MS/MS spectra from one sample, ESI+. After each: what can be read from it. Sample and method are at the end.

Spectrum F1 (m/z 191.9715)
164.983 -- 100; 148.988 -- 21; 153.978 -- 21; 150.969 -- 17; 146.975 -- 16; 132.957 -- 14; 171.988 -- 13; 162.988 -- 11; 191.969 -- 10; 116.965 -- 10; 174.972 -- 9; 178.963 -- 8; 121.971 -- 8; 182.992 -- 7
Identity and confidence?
Reads as inorganic or metal-containing ion. It comes off at 15.0 min.

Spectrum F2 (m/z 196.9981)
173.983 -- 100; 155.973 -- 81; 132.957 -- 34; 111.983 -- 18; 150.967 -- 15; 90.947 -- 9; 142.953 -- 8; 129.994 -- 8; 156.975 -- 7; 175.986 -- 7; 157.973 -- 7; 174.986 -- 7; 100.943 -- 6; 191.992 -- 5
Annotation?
Reads as inorganic or metal-containing ion. It comes off at 15.0 min.

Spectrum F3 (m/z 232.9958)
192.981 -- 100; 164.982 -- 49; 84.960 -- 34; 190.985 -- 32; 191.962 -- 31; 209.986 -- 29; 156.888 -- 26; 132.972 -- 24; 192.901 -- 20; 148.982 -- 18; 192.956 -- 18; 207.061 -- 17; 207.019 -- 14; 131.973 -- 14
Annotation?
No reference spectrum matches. No confident formula. Mass differences fit C2H2O to 190.985. It comes off at 15.0 min.

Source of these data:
Species: Mus musculus
Acquired on: maXis
Preparation in this study: Extracts of mouse samples analysed by LC-MS on a maXis qTOF; extraction solvent blanks included.
Title: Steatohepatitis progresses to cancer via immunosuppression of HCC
Tags: HCC, NAFLD, NASH
Accession: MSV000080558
